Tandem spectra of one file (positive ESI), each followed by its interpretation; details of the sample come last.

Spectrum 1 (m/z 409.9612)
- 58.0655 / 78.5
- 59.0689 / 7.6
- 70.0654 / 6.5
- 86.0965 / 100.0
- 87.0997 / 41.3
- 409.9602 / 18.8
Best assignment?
Low-mass fragments fit 86.0965 C5H12N+, 70.0654 C4H8N+, 58.0655 C3H8N+. Formula: undetermined. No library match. Retention 2.2 min.

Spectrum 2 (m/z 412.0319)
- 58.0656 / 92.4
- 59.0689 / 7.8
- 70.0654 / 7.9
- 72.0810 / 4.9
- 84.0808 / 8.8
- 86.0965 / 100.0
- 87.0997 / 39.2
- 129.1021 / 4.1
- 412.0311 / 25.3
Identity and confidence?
Low-mass fragments fit 86.0965 C5H12N+, 84.0808 C5H10N+, 70.0654 C4H8N+, 58.0656 C3H8N+. Formula: undetermined. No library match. Retention 2.2 min.

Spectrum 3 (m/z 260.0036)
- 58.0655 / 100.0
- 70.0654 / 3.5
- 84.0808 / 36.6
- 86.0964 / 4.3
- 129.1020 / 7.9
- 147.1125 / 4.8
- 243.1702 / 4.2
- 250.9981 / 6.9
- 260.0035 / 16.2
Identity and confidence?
Low-mass fragments fit 58.0655 C3H8N+. Ranked ion formulas (unconfirmed): C9H10NO4S2+, score 0.12. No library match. Retention 2.3 min.

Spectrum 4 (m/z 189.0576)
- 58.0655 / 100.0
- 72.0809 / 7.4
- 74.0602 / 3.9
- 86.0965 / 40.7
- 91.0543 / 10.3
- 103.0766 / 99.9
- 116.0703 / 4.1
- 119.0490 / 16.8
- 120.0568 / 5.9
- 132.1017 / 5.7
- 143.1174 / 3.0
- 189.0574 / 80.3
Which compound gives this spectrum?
Formula: undetermined. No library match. Retention 2.2 min.

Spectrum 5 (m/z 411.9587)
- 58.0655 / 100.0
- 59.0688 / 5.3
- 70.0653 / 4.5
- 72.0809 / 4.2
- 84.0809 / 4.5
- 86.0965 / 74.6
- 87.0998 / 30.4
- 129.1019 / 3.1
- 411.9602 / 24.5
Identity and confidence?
Low-mass fragments fit 86.0965 C5H12N+, 58.0655 C3H8N+. Formula: undetermined. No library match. Retention 2.2 min.

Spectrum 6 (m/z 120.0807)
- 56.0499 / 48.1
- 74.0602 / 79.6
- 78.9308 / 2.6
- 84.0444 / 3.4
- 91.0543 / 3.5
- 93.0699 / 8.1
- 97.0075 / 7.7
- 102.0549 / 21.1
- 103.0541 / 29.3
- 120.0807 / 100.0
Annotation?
Ion formula C8H10N+; adduct and structure open. Retention 2.3 min.

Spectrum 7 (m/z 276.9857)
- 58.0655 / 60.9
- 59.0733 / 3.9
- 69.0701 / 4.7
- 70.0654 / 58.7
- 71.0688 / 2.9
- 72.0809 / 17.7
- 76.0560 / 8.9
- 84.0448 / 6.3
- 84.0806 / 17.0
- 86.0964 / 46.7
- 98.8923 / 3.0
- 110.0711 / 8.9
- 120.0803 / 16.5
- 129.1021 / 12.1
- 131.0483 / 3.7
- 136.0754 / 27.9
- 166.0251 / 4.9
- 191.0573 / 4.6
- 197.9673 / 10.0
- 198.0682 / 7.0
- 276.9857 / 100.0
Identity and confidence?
Low-mass fragments fit 72.0809 C4H10N+, 70.0654 C4H8N+, 69.0701 C5H9+, 58.0655 C3H8N+. Formula: undetermined. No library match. Retention 2.2 min.

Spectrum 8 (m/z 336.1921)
- 70.0653 / 5.3 C4H8N+
- 72.0810 / 3.1
- 84.0808 / 3.3
- 86.0965 / 54.1 C5H12N+
- 120.0807 / 100.0 C8H10N+
- 189.1231 / 9.2 C8H17N2O3+
- 233.1647 / 39.4 C14H21N2O+
- 261.1596 / 7.9 C15H21N2O2+ (loss of C2H5NO2)
Best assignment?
[M+H]+ of C17H25N3O4; a weak lead is Phe-Leu-Gly, CC(C)CC(NC(=O)C(N)Cc1ccccc1)C(=O)NCC(=O)O or something close to it. Estimated probability 0.52. Retention 2.3 min.

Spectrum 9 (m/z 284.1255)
- 56.0499 / 17.4 C3H6N+
- 70.0654 / 4.7 C4H8N+
- 72.0810 / 8.1 C4H10N+
- 74.0238 / 4.7 C2H4NO2+
- 74.0602 / 12.2 C3H8NO+
- 84.0444 / 5.1 C4H6NO+
- 86.0964 / 7.0 C5H12N+
- 98.9840 / 60.1 H4O4P+
- 102.0548 / 100.0 C4H8NO2+
- 110.0711 / 4.7
- 240.1227 / 4.8
Identity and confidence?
Ion C10H23NO6P+, likely [M+H]+ of C10H22NO6P; structure open. Estimated probability 0.76. Retention 2.3 min.
Ranked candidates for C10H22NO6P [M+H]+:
CCCCCCOP(=O)(O)OCCC(N)C(=O)O (in silico), p=0.15
not listed, p=0.85

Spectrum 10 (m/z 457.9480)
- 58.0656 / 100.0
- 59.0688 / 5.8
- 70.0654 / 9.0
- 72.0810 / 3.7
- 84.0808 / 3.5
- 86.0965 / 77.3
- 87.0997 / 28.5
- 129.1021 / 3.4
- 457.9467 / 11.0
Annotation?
Low-mass fragments fit 86.0965 C5H12N+, 70.0654 C4H8N+, 58.0656 C3H8N+. Formula: undetermined. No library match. Retention 2.4 min.

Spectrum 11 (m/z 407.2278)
- 58.0656 / 25.0 C3H8N+
- 70.0654 / 3.0
- 86.0964 / 100.0 C5H12N+
Best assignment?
Ion C20H31N4O5+, likely [M+H]+ of C20H30N4O5; structure open. This scan alone may not settle the call. Estimated probability 0.71. Retention 2.3 min.
Ranked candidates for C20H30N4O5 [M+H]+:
Leu-Phe-Gln, CC(C)CC(N)C(=O)NC(Cc1ccccc1)C(=O)NC(CCC(N)=O)C(=O)O, p=0.13
Ile-Phe-Gln, CCC(C)C(N)C(=O)NC(Cc1ccccc1)C(=O)NC(CCC(N)=O)C(=O)O, p=0.11
not listed, p=0.76

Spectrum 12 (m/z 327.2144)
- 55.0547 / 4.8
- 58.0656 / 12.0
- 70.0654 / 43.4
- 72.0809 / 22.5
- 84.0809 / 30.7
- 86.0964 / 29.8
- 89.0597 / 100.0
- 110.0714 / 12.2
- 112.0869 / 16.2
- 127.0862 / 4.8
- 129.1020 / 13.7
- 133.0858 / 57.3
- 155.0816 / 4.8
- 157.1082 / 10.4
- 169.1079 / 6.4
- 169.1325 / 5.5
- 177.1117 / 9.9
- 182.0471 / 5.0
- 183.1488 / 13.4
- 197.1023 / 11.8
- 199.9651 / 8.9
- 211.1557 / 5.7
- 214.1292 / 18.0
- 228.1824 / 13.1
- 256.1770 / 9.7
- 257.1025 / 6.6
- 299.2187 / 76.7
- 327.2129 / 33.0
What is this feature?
Losses from the precursor: CO to 299.2187. Low-mass fragments fit 169.1079 C7H13N4O+, 157.1082 C6H13N4O+, 133.0858 C6H13O3+, 129.1020 C6H13N2O+, 112.0869 C5H10N3+, 110.0714 C5H8N3+, 89.0597 C4H9O2+, 86.0964 C5H12N+, 84.0809 C5H10N+, 72.0809 C4H10N+, 70.0654 C4H8N+, 58.0656 C3H8N+. Formula: undetermined. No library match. Retention 2.3 min.

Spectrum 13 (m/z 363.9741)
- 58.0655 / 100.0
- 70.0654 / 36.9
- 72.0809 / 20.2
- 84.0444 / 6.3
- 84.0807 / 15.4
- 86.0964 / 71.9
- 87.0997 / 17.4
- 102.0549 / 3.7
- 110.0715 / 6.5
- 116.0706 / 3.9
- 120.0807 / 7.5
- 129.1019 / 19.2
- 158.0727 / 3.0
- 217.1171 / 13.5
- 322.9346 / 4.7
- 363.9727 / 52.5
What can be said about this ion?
Low-mass fragments fit 129.1019 C6H13N2O+, 120.0807 C8H10N+, 110.0715 C5H8N3+, 86.0964 C5H12N+, 84.0807 C5H10N+, 84.0444 C4H6NO+, 72.0809 C4H10N+, 70.0654 C4H8N+, 58.0655 C3H8N+. Ranked ion formulas (unconfirmed): C16H12BrClNO2+, score 0.14. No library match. Retention 2.2 min.

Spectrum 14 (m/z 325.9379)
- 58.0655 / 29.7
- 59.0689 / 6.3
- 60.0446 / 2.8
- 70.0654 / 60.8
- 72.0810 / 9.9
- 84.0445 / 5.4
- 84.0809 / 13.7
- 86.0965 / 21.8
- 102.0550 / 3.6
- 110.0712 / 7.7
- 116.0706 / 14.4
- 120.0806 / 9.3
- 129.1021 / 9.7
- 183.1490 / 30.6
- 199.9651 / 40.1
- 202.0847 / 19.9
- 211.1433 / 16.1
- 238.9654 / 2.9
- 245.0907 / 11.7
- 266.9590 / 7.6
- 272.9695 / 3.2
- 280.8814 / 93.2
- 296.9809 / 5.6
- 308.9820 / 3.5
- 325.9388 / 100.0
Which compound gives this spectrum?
Low-mass fragments fit 120.0806 C8H10N+, 116.0706 C5H10NO2+, 110.0712 C5H8N3+, 86.0965 C5H12N+, 84.0809 C5H10N+, 84.0445 C4H6NO+, 72.0810 C4H10N+, 70.0654 C4H8N+, 58.0655 C3H8N+. Formula: undetermined. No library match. Retention 2.2 min.

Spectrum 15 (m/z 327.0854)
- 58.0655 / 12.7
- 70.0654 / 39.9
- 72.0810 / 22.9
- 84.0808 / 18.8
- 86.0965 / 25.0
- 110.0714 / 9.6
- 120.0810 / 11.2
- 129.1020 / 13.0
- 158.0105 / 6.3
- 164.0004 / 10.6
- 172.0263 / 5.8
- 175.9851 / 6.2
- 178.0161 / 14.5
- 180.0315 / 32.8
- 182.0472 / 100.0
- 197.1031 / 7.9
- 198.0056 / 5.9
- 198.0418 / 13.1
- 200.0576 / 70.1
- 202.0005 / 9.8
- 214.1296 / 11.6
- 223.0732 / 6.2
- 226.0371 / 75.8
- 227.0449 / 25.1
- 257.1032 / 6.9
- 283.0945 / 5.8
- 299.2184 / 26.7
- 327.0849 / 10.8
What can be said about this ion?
Losses from the precursor: C5H7NO3 to 198.0418. Low-mass fragments fit 129.1020 C6H13N2O+, 120.0810 C8H10N+, 110.0714 C5H8N3+, 86.0965 C5H12N+, 84.0808 C5H10N+, 72.0810 C4H10N+, 70.0654 C4H8N+, 58.0655 C3H8N+. Formula: undetermined. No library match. Retention 2.4 min.

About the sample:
Source given for the study: environmental samples
Acquired on: Q Exactive
Method: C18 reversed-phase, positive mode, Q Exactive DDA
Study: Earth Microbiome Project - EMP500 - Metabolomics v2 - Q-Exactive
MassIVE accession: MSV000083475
